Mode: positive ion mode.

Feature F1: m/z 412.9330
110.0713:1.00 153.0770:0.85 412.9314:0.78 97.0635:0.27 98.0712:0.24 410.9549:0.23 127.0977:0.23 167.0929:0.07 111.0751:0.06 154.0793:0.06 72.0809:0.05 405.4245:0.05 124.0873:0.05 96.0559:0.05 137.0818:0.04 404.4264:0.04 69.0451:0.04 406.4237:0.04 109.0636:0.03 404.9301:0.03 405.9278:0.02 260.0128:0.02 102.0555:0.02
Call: Small ions: 153.0770 C6H9N4O+, 127.0977 C5H11N4+, 110.0713 C5H8N3+, 98.0712 C4H8N3+, 72.0809 C4H10N+. Commonly read as 110.0713 (histidine immonium), though other structures fit. Eluted at 282 s.

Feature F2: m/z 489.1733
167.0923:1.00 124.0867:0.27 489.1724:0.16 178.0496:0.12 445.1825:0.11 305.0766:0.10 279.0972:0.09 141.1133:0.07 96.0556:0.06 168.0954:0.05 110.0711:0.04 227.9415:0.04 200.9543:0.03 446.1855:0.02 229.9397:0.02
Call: Mass differences fit CO2 to 445.1825. Small ions: 141.1133 C6H13N4+, 124.0867 C6H10N3+, 96.0556 C4H6N3+. Tentative formulas, best first: C21H25N6O8+ (78% of fragment height). Eluted at 282 s.

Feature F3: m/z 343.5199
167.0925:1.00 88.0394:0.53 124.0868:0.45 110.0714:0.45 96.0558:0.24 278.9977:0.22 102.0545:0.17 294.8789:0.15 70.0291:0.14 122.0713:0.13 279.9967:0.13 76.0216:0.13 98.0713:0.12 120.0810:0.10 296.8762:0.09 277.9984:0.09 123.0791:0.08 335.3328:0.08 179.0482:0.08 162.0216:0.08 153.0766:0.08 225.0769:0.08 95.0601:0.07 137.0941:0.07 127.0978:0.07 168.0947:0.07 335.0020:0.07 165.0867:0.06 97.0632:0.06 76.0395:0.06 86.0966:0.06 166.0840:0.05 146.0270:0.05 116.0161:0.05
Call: Small ions: 127.0978 C5H11N4+, 124.0868 C6H10N3+, 122.0713 C6H8N3+, 120.0810 C8H10N+, 110.0714 C5H8N3+, 102.0545 C4H8NO2+, 98.0713 C4H8N3+, 96.0558 C4H6N3+, 95.0601 C5H7N2+, 88.0394 C3H6NO2+, 86.0966 C5H12N+, 76.0395 C2H6NO2+, 70.0291 C3H4NO+. Commonly read as 110.0714 (histidine immonium), though other structures fit. Eluted at 283 s.

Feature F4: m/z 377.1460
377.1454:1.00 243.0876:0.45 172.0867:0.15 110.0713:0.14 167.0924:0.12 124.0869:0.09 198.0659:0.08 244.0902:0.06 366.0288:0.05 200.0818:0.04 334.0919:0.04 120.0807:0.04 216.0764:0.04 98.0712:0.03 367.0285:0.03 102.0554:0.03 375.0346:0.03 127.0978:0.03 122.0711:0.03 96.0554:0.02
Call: [M+H]+ of C17H20N4O6, probably Riboflavin, Cc1cc2nc3c(=O)[nH]c(=O)nc-3n(CC(O)C(O)C(O)CO)c2cc1C. Likely class: Pteridines and derivatives. (p = 0.87). Eluted at 283 s.
Peak assignments: 96.0554 C4H6N3+ | 98.0712 C4H8N3+ | 102.0554 C4H8NO2+ | 110.0713 C5H8N3+ | 120.0807 C8H10N+ | 122.0711 C6H8N3+ | 124.0869 C6H10N3+ | 127.0978 C5H11N4+ | 172.0867 C10H10N3+ | 198.0659 C11H8N3O+ | 200.0818 C11H10N3O+ | 216.0764 C11H10N3O2+ | 243.0876 C12H11N4O2+ | 377.1454 precursor
Candidates for C17H20N4O6 [M+H]+, with the chance of each: Riboflavin, Cc1cc2nc3c(=O)[nH]c(=O)nc-3n(CC(O)C(O)C(O)CO)c2cc1C (0.87) | none of these (0.13)

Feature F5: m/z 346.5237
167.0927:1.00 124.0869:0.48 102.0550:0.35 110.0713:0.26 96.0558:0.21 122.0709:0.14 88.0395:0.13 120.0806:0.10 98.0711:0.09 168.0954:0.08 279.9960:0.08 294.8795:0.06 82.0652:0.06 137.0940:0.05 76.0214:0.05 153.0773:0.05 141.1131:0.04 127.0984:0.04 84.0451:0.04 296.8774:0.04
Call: Small ions: 124.0869 C6H10N3+, 122.0709 C6H8N3+, 120.0806 C8H10N+, 110.0713 C5H8N3+, 102.0550 C4H8NO2+, 98.0711 C4H8N3+, 96.0558 C4H6N3+, 88.0395 C3H6NO2+, 82.0652 C5H8N+. Commonly read as 110.0713 (histidine immonium), though other structures fit. Eluted at 283 s.

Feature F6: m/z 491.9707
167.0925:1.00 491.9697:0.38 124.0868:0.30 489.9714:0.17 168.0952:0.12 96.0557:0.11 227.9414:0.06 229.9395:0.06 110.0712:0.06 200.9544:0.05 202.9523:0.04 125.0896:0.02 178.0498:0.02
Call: Small ions: 124.0868 C6H10N3+, 110.0712 C5H8N3+, 96.0557 C4H6N3+. Eluted at 284 s.

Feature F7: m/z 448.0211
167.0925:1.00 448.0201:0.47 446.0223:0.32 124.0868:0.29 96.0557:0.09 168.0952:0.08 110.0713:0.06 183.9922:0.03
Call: Small ions: 124.0868 C6H10N3+, 110.0713 C5H8N3+, 96.0557 C4H6N3+. Eluted at 284 s.

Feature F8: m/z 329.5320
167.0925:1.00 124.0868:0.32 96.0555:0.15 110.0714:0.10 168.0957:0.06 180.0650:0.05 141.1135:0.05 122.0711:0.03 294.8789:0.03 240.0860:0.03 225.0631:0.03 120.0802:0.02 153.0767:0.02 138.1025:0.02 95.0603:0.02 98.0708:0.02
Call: Small ions: 124.0868 C6H10N3+, 110.0714 C5H8N3+, 96.0555 C4H6N3+. Eluted at 285 s.

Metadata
Species: Suberea (sponge)
Sample: extract: dichloromethane-methanol (1:1); setting: Solomon Islands; method: C18 reversed phase, positive ESI, Bruker ImpactII Qq-TOF; material: frozen sponge tissue
Data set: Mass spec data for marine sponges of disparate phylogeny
Keywords: Marine sponge, Natural products
